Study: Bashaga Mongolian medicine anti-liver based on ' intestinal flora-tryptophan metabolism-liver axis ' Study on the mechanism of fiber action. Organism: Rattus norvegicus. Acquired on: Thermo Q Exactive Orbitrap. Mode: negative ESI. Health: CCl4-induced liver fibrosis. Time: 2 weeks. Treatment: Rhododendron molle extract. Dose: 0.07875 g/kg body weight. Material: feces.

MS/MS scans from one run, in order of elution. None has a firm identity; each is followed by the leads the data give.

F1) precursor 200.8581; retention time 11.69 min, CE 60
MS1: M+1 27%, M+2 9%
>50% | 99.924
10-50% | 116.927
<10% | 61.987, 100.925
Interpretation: Likely inorganic or metal-containing ion.

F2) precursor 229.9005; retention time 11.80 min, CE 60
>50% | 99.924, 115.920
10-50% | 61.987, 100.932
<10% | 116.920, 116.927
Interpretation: Likely inorganic or metal-containing ion.

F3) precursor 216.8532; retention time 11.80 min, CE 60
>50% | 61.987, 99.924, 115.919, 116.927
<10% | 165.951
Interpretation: Likely inorganic or metal-containing ion.

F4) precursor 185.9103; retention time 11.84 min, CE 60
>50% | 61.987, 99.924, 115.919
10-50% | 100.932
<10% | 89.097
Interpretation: Likely inorganic or metal-containing ion.

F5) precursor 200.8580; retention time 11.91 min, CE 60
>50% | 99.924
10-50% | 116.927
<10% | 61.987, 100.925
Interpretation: Likely inorganic or metal-containing ion.

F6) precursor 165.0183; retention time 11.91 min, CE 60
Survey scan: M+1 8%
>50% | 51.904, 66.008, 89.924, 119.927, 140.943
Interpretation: Likely inorganic or metal-containing ion.

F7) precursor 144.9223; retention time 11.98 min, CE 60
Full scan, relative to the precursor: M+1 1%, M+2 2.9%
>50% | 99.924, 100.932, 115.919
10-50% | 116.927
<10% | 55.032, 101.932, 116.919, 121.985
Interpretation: Likely inorganic or metal-containing ion.

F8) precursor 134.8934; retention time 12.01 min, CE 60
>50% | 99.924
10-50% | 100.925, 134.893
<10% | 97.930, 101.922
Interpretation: Likely inorganic or metal-containing ion. This scan alone may not settle the call.
